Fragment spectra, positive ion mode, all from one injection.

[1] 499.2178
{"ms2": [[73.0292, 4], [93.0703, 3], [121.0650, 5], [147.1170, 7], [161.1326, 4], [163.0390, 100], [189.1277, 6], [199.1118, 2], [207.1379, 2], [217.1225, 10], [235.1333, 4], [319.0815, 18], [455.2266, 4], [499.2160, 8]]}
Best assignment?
Tentative composition C24H35O11+. A better scan would help confirm this. tR 346 s.
Peak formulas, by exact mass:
- 121.0650: C8H9O+
- 147.1170: C11H15+
- 189.1277: C13H17O+
- 217.1225: C14H17O2+
- 455.2266: C23H35O9+
- 499.2160: precursor

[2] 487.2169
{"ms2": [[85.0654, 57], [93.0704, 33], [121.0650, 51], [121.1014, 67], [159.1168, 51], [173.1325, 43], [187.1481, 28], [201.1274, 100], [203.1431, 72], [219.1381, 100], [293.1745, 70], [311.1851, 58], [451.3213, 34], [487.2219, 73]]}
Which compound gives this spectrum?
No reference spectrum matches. Candidate ion formulas, none certain: C23H35O11+ (89% of fragment height). If right, neutral C23H34O11, [M+H]+. Assuming C23H35O11+: fragments: 311.1851 C17H27O5+, 293.1745 C17H25O4+, 219.1381 C14H19O2+, 203.1431 C14H19O+, 201.1274 C14H17O+, 187.1481 C14H19+, 173.1325 C13H17+, 159.1168 C12H15+, 121.1014 C9H13+, 121.0650 C8H9O+, 93.0704 C7H9+, 85.0654 C5H9O+. Neutral losses: C6H8O6 to 311.1851. tR 347 s.

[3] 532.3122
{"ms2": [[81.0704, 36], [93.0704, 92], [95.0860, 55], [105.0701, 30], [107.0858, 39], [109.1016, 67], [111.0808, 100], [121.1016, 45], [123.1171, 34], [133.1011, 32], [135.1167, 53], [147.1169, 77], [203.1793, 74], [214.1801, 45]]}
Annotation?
Tentative composition C26H46NO10+. A better scan would help confirm this. tR 352 s.
Peak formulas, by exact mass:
- 81.0704: C6H9+
- 93.0704: C7H9+
- 95.0860: C7H11+
- 105.0701: C8H9+
- 107.0858: C8H11+
- 109.1016: C8H13+
- 111.0808: C7H11O+
- 121.1016: C9H13+
- 123.1171: C9H15+
- 133.1011: C10H13+
- 135.1167: C10H15+
- 147.1169: C11H15+
- 203.1793: C15H23+
- 214.1801: C12H24NO2+

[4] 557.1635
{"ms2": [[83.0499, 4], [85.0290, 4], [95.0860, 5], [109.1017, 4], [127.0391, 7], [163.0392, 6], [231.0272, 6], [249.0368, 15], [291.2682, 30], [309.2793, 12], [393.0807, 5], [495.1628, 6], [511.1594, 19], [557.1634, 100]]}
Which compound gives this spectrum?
Tentative composition C26H30NaO12+. tR 353 s.
Peak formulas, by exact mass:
- 83.0499: C5H7O+
- 85.0290: C4H5O2+
- 95.0860: C7H11+
- 109.1017: C8H13+
- 127.0391: C6H7O3+
- 231.0272: C10H8NaO5+
- 249.0368: C10H10NaO6+
- 393.0807: C16H18NaO10+
- 495.1628: C25H28NaO9+
- 511.1594: C25H28NaO10+
- 557.1634: precursor

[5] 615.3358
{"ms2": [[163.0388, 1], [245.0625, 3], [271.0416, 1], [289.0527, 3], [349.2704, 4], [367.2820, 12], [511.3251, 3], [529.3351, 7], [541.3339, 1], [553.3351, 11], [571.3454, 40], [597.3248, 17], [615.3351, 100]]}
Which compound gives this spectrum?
Ion C29H52NaO12+, likely [M+Na]+ of C29H52O12; structure open. tR 357 s.
Peak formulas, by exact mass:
- 245.0625: C8H14NaO7+
- 289.0527: C9H14NaO9+
- 367.2820: C20H40NaO4+
- 511.3251: C26H48NaO8+
- 529.3351: C26H50NaO9+
- 553.3351: C28H50NaO9+
- 571.3454: C28H52NaO10+
- 597.3248: C29H50NaO11+
- 615.3351: precursor

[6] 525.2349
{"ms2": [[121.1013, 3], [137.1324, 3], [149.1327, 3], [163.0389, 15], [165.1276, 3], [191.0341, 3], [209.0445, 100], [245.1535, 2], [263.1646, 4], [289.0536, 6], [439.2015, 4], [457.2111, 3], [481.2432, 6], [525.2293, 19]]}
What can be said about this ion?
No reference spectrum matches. Candidate ion formulas, none certain: C21H44NaO9P2+ (91% of fragment height). tR 357 s.

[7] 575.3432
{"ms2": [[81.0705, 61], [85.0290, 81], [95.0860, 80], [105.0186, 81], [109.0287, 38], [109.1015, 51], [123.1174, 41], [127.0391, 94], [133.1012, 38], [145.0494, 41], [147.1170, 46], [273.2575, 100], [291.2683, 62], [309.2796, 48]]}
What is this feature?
Tentative composition C29H51O11+. tR 358 s.
Peak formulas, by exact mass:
- 81.0705: C6H9+
- 85.0290: C4H5O2+
- 95.0860: C7H11+
- 105.0186: C3H5O4+
- 109.0287: C6H5O2+
- 109.1015: C8H13+
- 123.1174: C9H15+
- 127.0391: C6H7O3+
- 133.1012: C10H13+
- 145.0494: C6H9O4+
- 147.1170: C11H15+
- 273.2575: C20H33+
- 291.2683: C20H35O+
- 309.2796: C20H37O2+

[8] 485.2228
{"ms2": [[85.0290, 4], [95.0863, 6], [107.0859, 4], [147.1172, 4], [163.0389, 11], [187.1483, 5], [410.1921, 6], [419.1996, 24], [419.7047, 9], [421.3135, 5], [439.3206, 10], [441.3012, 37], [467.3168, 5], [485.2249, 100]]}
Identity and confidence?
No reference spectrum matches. No formula scored well. Neutral losses: C2H5NO2 to 410.1921. By mass alone: 147.1172 C11H15+, 107.0859 C8H11+, 85.0290 C4H5O2+. tR 359 s.

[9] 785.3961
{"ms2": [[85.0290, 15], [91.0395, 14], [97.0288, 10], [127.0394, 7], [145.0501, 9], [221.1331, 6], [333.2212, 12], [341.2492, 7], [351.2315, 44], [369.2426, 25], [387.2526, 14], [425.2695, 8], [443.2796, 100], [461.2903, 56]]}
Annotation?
Tentative composition C39H61O16+. Class: Steroids and steroid derivatives. tR 361 s.
Peak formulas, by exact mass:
- 85.0290: C4H5O2+
- 91.0395: C3H7O3+
- 97.0288: C5H5O2+
- 127.0394: C6H7O3+
- 145.0501: C6H9O4+
- 221.1331: C17H17+
- 333.2212: C24H29O+
- 351.2315: C24H31O2+
- 369.2426: C24H33O3+
- 387.2526: C24H35O4+
- 425.2695: C27H37O4+
- 443.2796: C27H39O5+
- 461.2903: C27H41O6+

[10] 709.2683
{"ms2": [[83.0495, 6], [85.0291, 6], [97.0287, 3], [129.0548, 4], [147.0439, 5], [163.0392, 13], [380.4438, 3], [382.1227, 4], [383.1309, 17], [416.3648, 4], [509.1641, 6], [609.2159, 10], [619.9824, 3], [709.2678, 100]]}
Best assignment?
Tentative composition C32H46NaO16+. tR 362 s.
Structure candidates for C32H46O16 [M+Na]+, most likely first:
- COC(=O)C12OCC34C(CC5C(C)C(O)C(OC6OC(CO)C(O)C(O)C6O)CC5(C)C3C(O)C1O)OC(=O)C(OC(=O)C=C(C)C)C24 (0.13)
- not listed (0.87)
Peak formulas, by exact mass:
- 83.0495: C5H7O+
- 85.0291: C4H5O2+
- 97.0287: C5H5O2+
- 129.0548: C6H9O3+
- 147.0439: C9H7O2+
- 382.1227: C16H23NaO9+•
- 383.1309: C16H24NaO9+
- 509.1641: C22H30NaO12+
- 609.2159: C27H38NaO14+
- 709.2678: precursor

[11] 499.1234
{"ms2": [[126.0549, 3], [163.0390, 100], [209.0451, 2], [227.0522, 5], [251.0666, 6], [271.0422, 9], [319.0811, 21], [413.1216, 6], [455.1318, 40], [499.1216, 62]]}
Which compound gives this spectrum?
Tentative composition C23H24NaO11+. tR 369 s.
Peak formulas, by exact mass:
- 227.0522: C8H12NaO6+
- 271.0422: C9H12NaO8+
- 319.0811: C16H15O7+
- 413.1216: C20H22NaO8+
- 455.1318: C22H24NaO9+
- 499.1216: precursor

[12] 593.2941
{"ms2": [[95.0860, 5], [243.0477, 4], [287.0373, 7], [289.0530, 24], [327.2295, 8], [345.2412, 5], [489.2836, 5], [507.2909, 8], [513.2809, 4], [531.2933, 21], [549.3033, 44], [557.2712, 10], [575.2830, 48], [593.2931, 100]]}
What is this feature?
Ion C29H46NaO11+, likely [M+Na]+ of C29H46O11; structure open. Class: Prenol lipids. tR 369 s.
Peak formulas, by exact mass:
- 95.0860: C7H11+
- 243.0477: C8H12NaO7+
- 287.0373: C9H12NaO9+
- 289.0530: C9H14NaO9+
- 327.2295: C20H32NaO2+
- 345.2412: C20H34NaO3+
- 531.2933: C28H44NaO8+
- 549.3033: C28H46NaO9+
- 575.2830: C29H44NaO10+
- 593.2931: precursor

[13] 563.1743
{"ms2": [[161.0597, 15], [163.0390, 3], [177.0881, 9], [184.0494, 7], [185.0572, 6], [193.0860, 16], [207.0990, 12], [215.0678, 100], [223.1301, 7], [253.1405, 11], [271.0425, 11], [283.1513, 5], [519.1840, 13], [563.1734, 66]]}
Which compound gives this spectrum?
Tentative composition C25H32NaO13+. tR 377 s.
Peak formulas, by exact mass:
- 161.0597: C10H9O2+
- 177.0881: C9H14NaO2+
- 185.0572: C10H10NaO2+
- 193.0860: C11H13O3+
- 207.0990: C10H16NaO3+
- 215.0678: C11H12NaO3+
- 223.1301: C11H20NaO3+
- 253.1405: C12H22NaO4+
- 271.0425: C9H12NaO8+
- 283.1513: C13H24NaO5+
- 519.1840: C24H32NaO11+
- 563.1734: precursor

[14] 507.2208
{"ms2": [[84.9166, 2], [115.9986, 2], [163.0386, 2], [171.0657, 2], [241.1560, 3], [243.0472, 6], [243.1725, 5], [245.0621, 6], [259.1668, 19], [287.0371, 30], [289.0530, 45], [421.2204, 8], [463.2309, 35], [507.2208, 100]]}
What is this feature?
Ion C24H36NaO10+, likely [M+Na]+ of C24H36O10; structure open. tR 378 s.
Peak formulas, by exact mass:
- 171.0657: C8H11O4+
- 241.1560: C15H22NaO+
- 243.0472: C8H12NaO7+
- 243.1725: C15H24NaO+
- 259.1668: C15H24NaO2+
- 287.0371: C9H12NaO9+
- 289.0530: C9H14NaO9+
- 421.2204: C21H34NaO7+
- 463.2309: C23H36NaO8+
- 507.2208: precursor

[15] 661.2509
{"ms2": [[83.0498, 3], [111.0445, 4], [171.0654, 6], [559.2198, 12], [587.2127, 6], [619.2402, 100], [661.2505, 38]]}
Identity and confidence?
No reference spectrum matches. Candidate ion formulas, none certain: C34H37N4O10+ (90% of fragment height). Neutral losses: C2H2O to 619.2402. By mass alone: 171.0654 C8H11O4+. tR 383 s.

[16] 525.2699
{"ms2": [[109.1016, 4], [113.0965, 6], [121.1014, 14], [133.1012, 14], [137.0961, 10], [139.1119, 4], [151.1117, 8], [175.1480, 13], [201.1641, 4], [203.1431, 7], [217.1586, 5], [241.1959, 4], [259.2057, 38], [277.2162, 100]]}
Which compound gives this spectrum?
Tentative composition C27H41O10+. This ion alone may not settle the call. tR 386 s.
Peak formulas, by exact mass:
- 113.0965: C7H13O+
- 121.1014: C9H13+
- 133.1012: C10H13+
- 137.0961: C9H13O+
- 151.1117: C10H15O+
- 175.1480: C13H19+
- 203.1431: C14H19O+
- 217.1586: C15H21O+
- 241.1959: C18H25+
- 259.2057: C18H27O+
- 277.2162: C18H29O2+

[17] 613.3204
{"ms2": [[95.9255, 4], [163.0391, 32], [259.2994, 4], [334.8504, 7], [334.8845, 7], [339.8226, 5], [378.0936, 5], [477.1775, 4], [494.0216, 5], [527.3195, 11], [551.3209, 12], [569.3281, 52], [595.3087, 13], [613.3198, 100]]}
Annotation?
Ion C29H50NaO12+, likely [M+Na]+ of C29H50O12; structure open. A better scan would help confirm this. tR 393 s.
Peak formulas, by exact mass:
- 527.3195: C26H48NaO9+
- 551.3209: C28H48NaO9+
- 595.3087: C29H48NaO11+
- 613.3198: precursor

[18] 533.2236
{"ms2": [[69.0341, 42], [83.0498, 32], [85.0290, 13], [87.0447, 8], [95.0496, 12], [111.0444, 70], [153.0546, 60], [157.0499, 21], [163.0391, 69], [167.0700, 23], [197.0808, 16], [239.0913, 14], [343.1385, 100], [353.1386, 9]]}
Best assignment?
Tentative composition C24H37O13+. tR 394 s.
Peak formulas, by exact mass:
- 69.0341: C4H5O+
- 83.0498: C5H7O+
- 85.0290: C4H5O2+
- 87.0447: C4H7O2+
- 95.0496: C6H7O+
- 111.0444: C6H7O2+
- 153.0546: C8H9O3+
- 157.0499: C7H9O4+
- 167.0700: C9H11O3+
- 197.0808: C10H13O4+
- 239.0913: C12H15O5+
- 343.1385: C16H23O8+
- 353.1386: C21H21O5+

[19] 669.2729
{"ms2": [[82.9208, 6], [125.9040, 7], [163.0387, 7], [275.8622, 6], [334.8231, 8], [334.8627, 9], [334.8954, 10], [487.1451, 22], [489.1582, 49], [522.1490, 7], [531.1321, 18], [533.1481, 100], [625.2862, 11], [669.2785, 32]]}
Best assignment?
Ion C30H46NaO15+, likely [M+Na]+ of C30H46O15; structure open. This ion alone may not settle the call. tR 396 s.
Peak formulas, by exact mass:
- 487.1451: C21H27O13+
- 489.1582: C19H30NaO13+
- 531.1321: C20H28NaO15+
- 533.1481: C20H30NaO15+
- 669.2785: precursor

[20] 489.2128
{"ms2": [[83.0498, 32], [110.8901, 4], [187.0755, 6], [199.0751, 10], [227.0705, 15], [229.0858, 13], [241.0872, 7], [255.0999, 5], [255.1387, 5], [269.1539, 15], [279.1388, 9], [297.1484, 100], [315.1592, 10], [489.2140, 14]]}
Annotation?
Tentative composition C26H33O9+. tR 400 s.
Peak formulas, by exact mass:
- 83.0498: C5H7O+
- 187.0755: C12H11O2+
- 199.0751: C13H11O2+
- 227.0705: C14H11O3+
- 229.0858: C14H13O3+
- 241.0872: C15H13O3+
- 255.1387: C17H19O2+
- 269.1539: C18H21O2+
- 279.1388: C19H19O2+
- 297.1484: C19H21O3+
- 315.1592: C19H23O4+
- 489.2140: precursor

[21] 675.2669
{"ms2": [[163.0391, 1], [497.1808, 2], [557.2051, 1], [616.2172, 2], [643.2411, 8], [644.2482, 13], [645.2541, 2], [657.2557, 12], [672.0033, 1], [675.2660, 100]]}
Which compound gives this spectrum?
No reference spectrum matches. Candidate ion formulas, none certain: C34H43O14+ (89% of fragment height). If right, neutral C34H42O14, [M+H]+. Assuming C34H43O14+: fragments: 657.2557 C34H41O13+, 643.2411 C33H39O13+, 497.1808 C27H29O9+. Neutral losses: H2O to 657.2557, CH4O to 643.2411. tR 401 s.

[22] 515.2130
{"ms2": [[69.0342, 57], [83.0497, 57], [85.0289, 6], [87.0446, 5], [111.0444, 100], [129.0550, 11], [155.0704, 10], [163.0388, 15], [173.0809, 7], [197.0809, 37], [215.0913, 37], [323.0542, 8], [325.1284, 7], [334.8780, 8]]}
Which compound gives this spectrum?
Tentative composition C24H35O12+. tR 405 s.
Peak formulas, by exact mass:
- 69.0342: C4H5O+
- 83.0497: C5H7O+
- 85.0289: C4H5O2+
- 87.0446: C4H7O2+
- 111.0444: C6H7O2+
- 129.0550: C6H9O3+
- 155.0704: C8H11O3+
- 173.0809: C8H13O4+
- 197.0809: C10H13O4+
- 215.0913: C10H15O5+
- 325.1284: C16H21O7+

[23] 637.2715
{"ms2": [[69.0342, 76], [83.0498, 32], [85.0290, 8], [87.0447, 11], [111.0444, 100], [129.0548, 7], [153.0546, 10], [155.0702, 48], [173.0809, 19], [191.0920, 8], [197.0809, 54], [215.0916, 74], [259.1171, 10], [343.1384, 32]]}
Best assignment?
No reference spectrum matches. No formula scored well. By mass alone: 173.0809 C8H13O4+, 155.0702 C8H11O3+, 153.0546 C8H9O3+, 129.0548 C6H9O3+, 111.0444 C6H7O2+, 87.0447 C4H7O2+, 85.0290 C4H5O2+. tR 407 s.

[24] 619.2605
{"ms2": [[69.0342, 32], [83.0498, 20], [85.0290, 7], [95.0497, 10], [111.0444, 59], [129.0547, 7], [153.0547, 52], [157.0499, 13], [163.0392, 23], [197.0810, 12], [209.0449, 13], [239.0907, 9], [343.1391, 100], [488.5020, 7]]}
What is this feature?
Tentative composition C28H43O15+. tR 408 s.
Peak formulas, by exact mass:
- 69.0342: C4H5O+
- 83.0498: C5H7O+
- 85.0290: C4H5O2+
- 95.0497: C6H7O+
- 111.0444: C6H7O2+
- 129.0547: C6H9O3+
- 153.0547: C8H9O3+
- 157.0499: C7H9O4+
- 197.0810: C10H13O4+
- 209.0449: C10H9O5+
- 239.0907: C12H15O5+
- 343.1391: C16H23O8+

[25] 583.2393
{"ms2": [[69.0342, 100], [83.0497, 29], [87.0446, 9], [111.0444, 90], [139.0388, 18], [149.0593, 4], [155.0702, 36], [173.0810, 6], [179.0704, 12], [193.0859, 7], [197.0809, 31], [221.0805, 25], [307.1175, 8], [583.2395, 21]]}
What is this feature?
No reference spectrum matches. No formula scored well. By mass alone: 173.0810 C8H13O4+, 155.0702 C8H11O3+, 139.0388 C7H7O3+, 111.0444 C6H7O2+, 87.0446 C4H7O2+, 83.0497 C5H7O+. tR 410 s.

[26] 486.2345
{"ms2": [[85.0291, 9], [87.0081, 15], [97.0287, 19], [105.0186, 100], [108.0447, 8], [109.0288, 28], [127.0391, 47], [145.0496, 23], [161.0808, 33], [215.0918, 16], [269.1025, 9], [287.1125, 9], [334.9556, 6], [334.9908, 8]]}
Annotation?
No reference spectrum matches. Candidate ion formulas, none certain: C23H36NO10+ (72% of fragment height). By mass alone: 161.0808 C7H13O4+, 145.0496 C6H9O4+, 127.0391 C6H7O3+, 109.0288 C6H5O2+, 108.0447 C6H6NO+, 105.0186 C3H5O4+, 97.0287 C5H5O2+, 87.0081 C3H3O3+. tR 435 s.

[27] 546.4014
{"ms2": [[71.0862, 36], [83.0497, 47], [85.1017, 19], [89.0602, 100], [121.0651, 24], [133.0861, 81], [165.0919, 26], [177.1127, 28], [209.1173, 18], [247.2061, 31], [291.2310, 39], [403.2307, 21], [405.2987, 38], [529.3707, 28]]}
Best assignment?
Tentatively CCCCCCCCCc1ccc(OCCOCCOCCOCCOCCOCCOCCO)cc1 (C29H52O8, [M+NH4]+). A better scan would help confirm this. tR 438 s.
Structure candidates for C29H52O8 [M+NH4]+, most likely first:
- CCCCCCCCCc1ccc(OCCOCCOCCOCCOCCOCCOCCO)cc1 (0.60)
- CC(C)CCCCCCc1ccc(OCCOCCOCCOCCOCCOCCOCCO)cc1 (0.04)
- not listed (0.36)
Peak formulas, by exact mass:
- 71.0862: C5H11+
- 83.0497: C5H7O+
- 85.1017: C6H13+
- 121.0651: C8H9O+
- 165.0919: C10H13O2+
- 209.1173: C12H17O3+
- 247.2061: C17H27O+

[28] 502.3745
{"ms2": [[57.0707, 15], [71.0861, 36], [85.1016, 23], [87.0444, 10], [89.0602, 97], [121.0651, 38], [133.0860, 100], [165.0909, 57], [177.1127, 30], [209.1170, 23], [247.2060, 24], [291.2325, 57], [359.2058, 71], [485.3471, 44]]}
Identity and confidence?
[M+NH4]+ of C27H48O7; a weak lead is CCCCCCCCCc1ccc(OCCOCCOCCOCCOCCOCCO)cc1 or something close to it. Class: Benzene and substituted derivatives. tR 443 s.
Structure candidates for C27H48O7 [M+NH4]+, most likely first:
- CCCCCCC(C)(C)c1ccc(OCCOCCOCCOCCOCCOCCO)cc1 (0.21)
- CCCCCCCCCc1ccc(OCCOCCOCCOCCOCCOCCO)cc1 (0.14)
- not listed (0.65)
Peak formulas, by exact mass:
- 57.0707: C4H9+
- 71.0861: C5H11+
- 85.1016: C6H13+
- 87.0444: C4H7O2+
- 121.0651: C8H9O+
- 165.0909: C10H13O2+
- 209.1170: C12H17O3+
- 247.2060: C17H27O+
- 359.2058: C18H31O7+
- 485.3471: C27H49O7+

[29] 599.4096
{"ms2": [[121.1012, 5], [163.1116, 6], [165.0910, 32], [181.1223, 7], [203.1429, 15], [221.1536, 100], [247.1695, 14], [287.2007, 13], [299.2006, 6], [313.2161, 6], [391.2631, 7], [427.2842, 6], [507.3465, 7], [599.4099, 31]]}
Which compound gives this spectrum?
Tentative composition C40H55O4+. Class: Prenol lipids. tR 447 s.
Peak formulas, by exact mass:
- 121.1012: C9H13+
- 163.1116: C11H15O+
- 165.0910: C10H13O2+
- 181.1223: C11H17O2+
- 203.1429: C14H19O+
- 221.1536: C14H21O2+
- 247.1695: C16H23O2+
- 287.2007: C19H27O2+
- 299.2006: C20H27O2+
- 313.2161: C21H29O2+
- 391.2631: C27H35O2+
- 427.2842: C27H39O4+
- 507.3465: C33H47O4+
- 599.4099: precursor

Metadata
Organism or sample type: Euthamia graminifolia
MS platform: Orbitrap Fusion
Material: leaf
Setting: botanical garden, adult live plants
Study: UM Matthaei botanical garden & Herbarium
Tags: Plant peptides
Repository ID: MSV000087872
